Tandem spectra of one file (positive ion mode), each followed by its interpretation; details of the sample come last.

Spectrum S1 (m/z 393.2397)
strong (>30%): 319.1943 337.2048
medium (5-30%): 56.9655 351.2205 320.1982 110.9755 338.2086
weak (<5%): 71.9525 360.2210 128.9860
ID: Ion formula probably C21H38KO4+. This ion alone may not settle the call. Some main peaks are unassigned, so the spectrum may be mixed. The spectrum may be mixed. Observed at 9.5 min. Collision energy 40.

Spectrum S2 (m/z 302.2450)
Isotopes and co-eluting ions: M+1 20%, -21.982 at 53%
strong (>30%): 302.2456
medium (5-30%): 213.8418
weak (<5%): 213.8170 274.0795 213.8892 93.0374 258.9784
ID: Composition C18H33NNaO+; not identified further. This ion alone may not settle the call. Observed at 9.5 min. Collision energy 40.

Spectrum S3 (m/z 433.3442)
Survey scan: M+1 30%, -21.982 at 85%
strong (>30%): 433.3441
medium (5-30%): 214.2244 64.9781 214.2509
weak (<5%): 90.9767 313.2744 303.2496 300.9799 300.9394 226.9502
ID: Ion formula probably C29H46NaO+. This ion alone may not settle the call. Observed at 9.5 min. Collision energy 40.

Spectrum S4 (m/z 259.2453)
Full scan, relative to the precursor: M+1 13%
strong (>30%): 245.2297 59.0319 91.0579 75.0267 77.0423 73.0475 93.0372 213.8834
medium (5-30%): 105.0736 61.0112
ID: No confident match or formula. Observed at 9.5 min. Collision energy 40.

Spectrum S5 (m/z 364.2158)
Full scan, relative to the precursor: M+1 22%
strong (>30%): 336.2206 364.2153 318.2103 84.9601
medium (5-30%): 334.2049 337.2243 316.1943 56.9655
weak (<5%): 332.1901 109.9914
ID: Likely calcium adduct ion: CaC16H37N2O2Cl+. Confidence 0.59. Observed at 9.5 min. Collision energy 40.

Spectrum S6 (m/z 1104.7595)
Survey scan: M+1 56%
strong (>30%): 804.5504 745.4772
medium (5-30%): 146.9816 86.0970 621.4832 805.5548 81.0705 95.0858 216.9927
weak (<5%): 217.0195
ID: Small ions: 95.0858 C7H11+, 86.0970 C5H12N+, 81.0705 C6H9+. Possible markers: 86.0970 (leucine or isoleucine immonium). Observed at 9.5 min. Collision energy 40.

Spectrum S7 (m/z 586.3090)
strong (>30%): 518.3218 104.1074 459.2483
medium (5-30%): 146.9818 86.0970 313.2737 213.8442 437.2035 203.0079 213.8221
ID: Small ions: 104.1074 C5H14NO+, 86.0970 C5H12N+. Possible markers: 104.1074 (choline), 86.0970 (leucine or isoleucine immonium). The spectrum may be mixed. Observed at 9.5 min. Collision energy 40.

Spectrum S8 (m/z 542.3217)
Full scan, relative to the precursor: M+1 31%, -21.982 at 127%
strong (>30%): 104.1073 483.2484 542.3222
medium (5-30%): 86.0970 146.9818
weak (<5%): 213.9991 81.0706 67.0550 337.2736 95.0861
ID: C26H50NNaO7P+; most likely C26H50NO7P as [M+Na]+. No structure assigned. Class: Glycerophospholipids. Confidence 0.97. Observed at 9.5 min. Collision energy 40.
Fragment ions: m/z 542.3222 C26H50NNaO7P+ precursor | m/z 483.2484 C23H41NaO7P+ | m/z 146.9818 C2H5NaO4P+ | m/z 104.1073 C5H14NO+ | m/z 86.0970 C5H12N+ | m/z 81.0706 C6H9+

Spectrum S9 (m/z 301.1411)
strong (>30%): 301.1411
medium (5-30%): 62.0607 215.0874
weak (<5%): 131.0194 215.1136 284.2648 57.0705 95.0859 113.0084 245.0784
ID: Ion formula probably C16H22NaO4+. This scan alone may not settle the call. The spectrum may be mixed. Observed at 9.5 min. Collision energy 40.

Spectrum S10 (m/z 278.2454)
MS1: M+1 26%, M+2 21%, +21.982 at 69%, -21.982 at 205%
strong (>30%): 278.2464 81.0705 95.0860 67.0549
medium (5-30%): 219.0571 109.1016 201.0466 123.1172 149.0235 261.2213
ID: [M+Na]+ of C16H33NO; probably Palmitamide, CCCCCCCCCCCCCCCC(N)=O or a near isomer. Class: Fatty Acyls. This ion alone may not settle the call. Confidence 0.82. Observed at 9.5 min. Collision energy 40.
Fragment ions: m/z 278.2464 C16H33NNaO+ precursor | m/z 123.1172 C9H15+ | m/z 109.1016 C8H13+ | m/z 95.0860 C7H11+ | m/z 81.0705 C6H9+ | m/z 67.0549 C5H7+

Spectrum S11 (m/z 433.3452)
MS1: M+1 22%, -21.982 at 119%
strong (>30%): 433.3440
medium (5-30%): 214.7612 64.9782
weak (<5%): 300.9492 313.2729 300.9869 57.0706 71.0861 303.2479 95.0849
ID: Ion formula probably C29H46NaO+. This ion alone may not settle the call. Observed at 9.5 min. Collision energy 40.

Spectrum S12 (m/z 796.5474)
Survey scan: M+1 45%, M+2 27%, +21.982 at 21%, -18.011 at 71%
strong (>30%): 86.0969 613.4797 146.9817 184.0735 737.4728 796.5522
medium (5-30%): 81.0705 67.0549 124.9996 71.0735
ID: Likely the lipid PC 34:2;O (C42H80NO9P, [M+Na]+). Confidence 0.82. Observed at 9.5 min. Collision energy 40.
Fragment ions: m/z 796.5522 C42H80NNaO9P+ precursor | m/z 737.4728 C39H71NaO9P+ | m/z 146.9817 C2H5NaO4P+ | m/z 86.0969 C5H12N+ | m/z 81.0705 C6H9+ | m/z 67.0549 C5H7+

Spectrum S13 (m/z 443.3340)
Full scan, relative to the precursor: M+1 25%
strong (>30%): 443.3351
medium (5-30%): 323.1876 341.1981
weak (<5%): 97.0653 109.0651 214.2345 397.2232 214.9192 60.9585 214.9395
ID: Small ions: 109.0651 C7H9O+, 97.0653 C6H9O+. Observed at 9.5 min. Collision energy 40.

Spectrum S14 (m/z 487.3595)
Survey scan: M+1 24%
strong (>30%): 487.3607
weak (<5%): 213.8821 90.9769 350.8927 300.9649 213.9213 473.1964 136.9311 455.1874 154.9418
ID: No confident match or formula. Observed at 9.5 min. Collision energy 40.

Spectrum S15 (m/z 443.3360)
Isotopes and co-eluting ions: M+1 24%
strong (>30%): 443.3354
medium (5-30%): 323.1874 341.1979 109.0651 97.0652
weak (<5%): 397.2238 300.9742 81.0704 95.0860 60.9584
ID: Small ions: 109.0651 C7H9O+, 97.0652 C6H9O+, 95.0860 C7H11+, 81.0704 C6H9+. Observed at 9.5 min. Collision energy 40.

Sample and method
Source: Triticum aestivum
Instrument: Thermo Q Exactive HF-X Orbitrap
Sample: method: positive polarity, C18; extract: 80% methanol; strain: Zhoumai 22; material: grain; sample source: wheat grains; cultivar: ZM22
Project: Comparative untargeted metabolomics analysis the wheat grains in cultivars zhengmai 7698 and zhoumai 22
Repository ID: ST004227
